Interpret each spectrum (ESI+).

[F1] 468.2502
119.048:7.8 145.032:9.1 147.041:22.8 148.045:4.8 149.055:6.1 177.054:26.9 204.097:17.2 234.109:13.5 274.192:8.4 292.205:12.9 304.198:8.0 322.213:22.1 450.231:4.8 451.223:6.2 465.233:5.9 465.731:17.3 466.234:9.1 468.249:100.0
[M+H]+ of C26H33N3O5; a weak lead is COc1cc(C=CC(=O)N(CCCN)CCCCNC(=O)C=Cc2ccc(O)cc2)ccc1O or something close to it. (p = 0.51). Retention 2.8 min.
Structure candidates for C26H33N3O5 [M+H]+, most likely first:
10% COc1cc(C=CC(=O)N(CCCN)CCCCNC(=O)C=Cc2ccc(O)cc2)ccc1O
9% COc1cc(C=CC(=O)NCCCCN(CCCN)C(=O)C=Cc2ccc(O)cc2)ccc1O
9% COc1cc(C=CC(=O)NCCCN(CCCCN)C(=O)C=Cc2ccc(O)cc2)ccc1O
5% COc1cc(C=CC(=O)N(CCCCN)CCCNC(=O)C=Cc2ccc(O)cc2)ccc1O
67% none of these
Peaks:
147.041 = C4H7N2O4+
149.055 = C4H9N2O4+
177.054 = C10H9O3+
204.097 = C7H14N3O4+
234.109 = C8H16N3O5+
274.192 = C16H24N3O+ (loss of C10H10O4)
292.205 = C21H26N+ (loss of C5H8N2O5)
451.223 = C26H31N2O5+ (loss of NH3)
468.249 = C26H34N3O5+ precursor

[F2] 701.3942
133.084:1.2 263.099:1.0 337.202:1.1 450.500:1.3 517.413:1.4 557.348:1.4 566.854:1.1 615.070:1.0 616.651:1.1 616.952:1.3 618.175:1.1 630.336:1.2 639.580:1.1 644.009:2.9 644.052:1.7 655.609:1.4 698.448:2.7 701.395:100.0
Ion formula probably C30H62NaO16+. Another ion of the same compound would help confirm this. Retention 3.0 min.

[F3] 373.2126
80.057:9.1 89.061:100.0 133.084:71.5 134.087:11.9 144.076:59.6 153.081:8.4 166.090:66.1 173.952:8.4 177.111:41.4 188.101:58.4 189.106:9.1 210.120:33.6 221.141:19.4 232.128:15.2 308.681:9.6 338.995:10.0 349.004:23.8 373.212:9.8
Likely magnesium adduct ion: MgC11H33N4O8+. (p = 0.58). Retention 3.0 min.

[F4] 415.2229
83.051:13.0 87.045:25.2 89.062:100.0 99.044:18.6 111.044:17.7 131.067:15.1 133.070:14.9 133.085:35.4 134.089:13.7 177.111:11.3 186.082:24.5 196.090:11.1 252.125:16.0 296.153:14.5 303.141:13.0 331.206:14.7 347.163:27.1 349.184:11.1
Ion formula probably C23H31N2O5+. This scan alone may not settle the call. Retention 3.1 min.

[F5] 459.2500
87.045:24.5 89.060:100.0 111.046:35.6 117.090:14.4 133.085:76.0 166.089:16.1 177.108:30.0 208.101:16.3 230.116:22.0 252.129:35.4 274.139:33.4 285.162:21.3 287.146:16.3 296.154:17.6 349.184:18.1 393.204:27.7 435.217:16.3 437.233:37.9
Ion formula probably C25H35N2O6+. This scan alone may not settle the call. (p = 0.61). Retention 3.2 min.
Structure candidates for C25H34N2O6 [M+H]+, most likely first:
5% COc1cc(CCC(=O)NCCCCCNC(=O)CCc2ccc(O)c(OC)c2)ccc1O (in silico)
5% COc1ccc(CC(=O)NCC(C)(C)CNC(=O)Cc2ccc(OC)c(OC)c2)cc1OC
90% none of these
Peaks:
87.045 = C4H7O2+
117.090 = C6H13O2+
230.116 = C14H16NO2+
285.162 = C22H21+ (loss of C3H14N2O6)
287.146 = C14H23O6+ (loss of C11H12N2)

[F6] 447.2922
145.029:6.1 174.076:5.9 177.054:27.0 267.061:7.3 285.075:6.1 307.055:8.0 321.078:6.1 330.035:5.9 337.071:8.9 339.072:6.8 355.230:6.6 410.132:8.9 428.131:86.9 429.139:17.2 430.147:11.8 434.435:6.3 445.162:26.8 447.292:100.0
Ion formula probably C21H44NaO8+. Another ion of the same compound would help confirm this. Some main peaks are unassigned, so the spectrum may be mixed. Retention 3.9 min.

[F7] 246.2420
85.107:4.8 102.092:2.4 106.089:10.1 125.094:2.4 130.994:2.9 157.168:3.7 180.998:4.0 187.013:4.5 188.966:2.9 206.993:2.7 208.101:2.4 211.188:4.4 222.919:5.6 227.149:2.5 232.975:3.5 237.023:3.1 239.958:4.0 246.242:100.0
Ion formula probably C14H32NO2+. This scan alone may not settle the call. Retention 4.0 min.

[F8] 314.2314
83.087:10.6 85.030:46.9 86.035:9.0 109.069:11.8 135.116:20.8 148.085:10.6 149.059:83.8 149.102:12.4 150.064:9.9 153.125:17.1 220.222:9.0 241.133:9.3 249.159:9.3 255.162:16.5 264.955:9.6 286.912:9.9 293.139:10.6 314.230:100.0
Composition C17H32NO4+; not identified further. This scan alone may not settle the call. Retention 4.0 min.

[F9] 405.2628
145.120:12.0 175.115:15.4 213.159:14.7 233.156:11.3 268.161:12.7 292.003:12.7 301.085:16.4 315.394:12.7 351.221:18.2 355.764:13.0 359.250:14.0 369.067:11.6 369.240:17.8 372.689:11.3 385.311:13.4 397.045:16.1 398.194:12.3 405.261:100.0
Ion formula probably C24H37O5+. This scan alone may not settle the call. Some main peaks are unassigned, so the spectrum may be mixed. Retention 4.1 min.

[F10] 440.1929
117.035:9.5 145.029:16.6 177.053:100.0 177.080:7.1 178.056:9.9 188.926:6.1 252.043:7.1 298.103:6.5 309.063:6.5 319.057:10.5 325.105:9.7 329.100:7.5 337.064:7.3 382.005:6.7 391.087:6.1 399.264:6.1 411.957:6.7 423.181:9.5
Ion formula probably C21H30NO9+. (p = 0.54). Retention 4.1 min.
Peaks:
145.029 = C9H5O2+
177.053 = C10H9O3+
325.105 = C19H17O5+ (loss of C2H13NO4)
329.100 = C18H17O6+ (loss of C3H13NO3)

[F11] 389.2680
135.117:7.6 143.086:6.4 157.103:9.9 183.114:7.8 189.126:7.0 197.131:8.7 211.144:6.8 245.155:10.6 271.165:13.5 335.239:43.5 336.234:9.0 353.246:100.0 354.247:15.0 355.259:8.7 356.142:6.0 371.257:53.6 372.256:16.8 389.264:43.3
Composition C24H37O4+; not identified further. Class: Steroids and steroid derivatives. This scan alone may not settle the call. (p = 0.97). Retention 4.2 min.
Structure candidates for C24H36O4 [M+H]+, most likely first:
23% 3,12-Diketocholanic acid, CC(CCC(=O)O)C1CCC2C3CCC4CC(=O)CCC4(C)C3CC(=O)C12C
77% none of these
Peaks:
135.117 = C10H15+
143.086 = C11H11+
189.126 = C13H17O+
197.131 = C15H17+ (loss of C9H20O4)
245.155 = C16H21O2+ (loss of C8H16O2)
353.246 = C24H33O2+ (loss of 2 H2O)
371.257 = C24H35O3+ (loss of H2O)
389.264 = C24H37O4+ precursor

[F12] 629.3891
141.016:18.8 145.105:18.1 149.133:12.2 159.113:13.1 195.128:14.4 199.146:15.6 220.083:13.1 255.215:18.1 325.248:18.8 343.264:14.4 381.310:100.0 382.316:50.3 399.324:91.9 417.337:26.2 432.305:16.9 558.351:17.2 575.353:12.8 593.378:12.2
Ion formula probably C33H57O11+. This scan alone may not settle the call. Retention 4.3 min.

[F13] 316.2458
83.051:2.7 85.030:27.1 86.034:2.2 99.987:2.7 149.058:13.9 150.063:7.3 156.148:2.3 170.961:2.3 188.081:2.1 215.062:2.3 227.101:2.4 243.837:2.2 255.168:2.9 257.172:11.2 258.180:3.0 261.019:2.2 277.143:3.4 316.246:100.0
Composition C17H34NO4+; not identified further. This scan alone may not settle the call. Retention 4.3 min.

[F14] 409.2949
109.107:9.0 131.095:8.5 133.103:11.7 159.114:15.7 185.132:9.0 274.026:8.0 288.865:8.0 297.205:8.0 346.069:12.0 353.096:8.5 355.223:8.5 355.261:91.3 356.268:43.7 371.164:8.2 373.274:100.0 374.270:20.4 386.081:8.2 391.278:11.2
Likely formula C24H40O5 ([M+H]+, ion C24H41O5+). Class: Steroids and steroid derivatives. (p = 0.74). Retention 4.4 min.
Structure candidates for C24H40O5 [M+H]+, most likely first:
11% Muricholic acid, CC(CCC(=O)O)C1CCC2C3C(O)C(O)C4CC(O)CCC4(C)C3CCC12C
4% cholic acid, CC(CCC(=O)O)C1CCC2C3C(O)CC4CC(O)CCC4(C)C3CC(O)C12C
85% none of these
Peaks:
185.132 = C14H17+
297.205 = C17H29O4+ (loss of C7H12O)
355.261 = C24H35O2+ (loss of 3 H2O)
373.274 = C24H37O3+ (loss of 2 H2O)

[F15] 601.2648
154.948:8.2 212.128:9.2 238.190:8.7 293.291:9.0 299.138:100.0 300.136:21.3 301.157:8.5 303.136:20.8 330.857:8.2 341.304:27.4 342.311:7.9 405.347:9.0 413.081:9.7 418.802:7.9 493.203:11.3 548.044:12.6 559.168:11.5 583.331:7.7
Ion formula probably C33H37N4O7+. This scan alone may not settle the call. (p = 0.80). Retention 4.4 min.
Peaks:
212.128 = C11H18NO3+
238.190 = C13H24N3O+
299.138 = C17H19N2O3+
300.136 = C21H18NO+
301.157 = C22H21O+
303.136 = C21H19O2+

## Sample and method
Sample origin: Homo sapiens
Acquired on: impact
Preparation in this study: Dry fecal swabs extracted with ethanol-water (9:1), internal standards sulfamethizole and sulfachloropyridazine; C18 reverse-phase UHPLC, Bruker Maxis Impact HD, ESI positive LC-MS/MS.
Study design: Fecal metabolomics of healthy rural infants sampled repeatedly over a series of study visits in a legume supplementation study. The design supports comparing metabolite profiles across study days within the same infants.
Clinical group: healthy
Extract: ethanol-water (9:1)
Material: feces
Time: day 6
Method: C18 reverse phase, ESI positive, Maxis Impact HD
Dataset: Malawi Legume Study
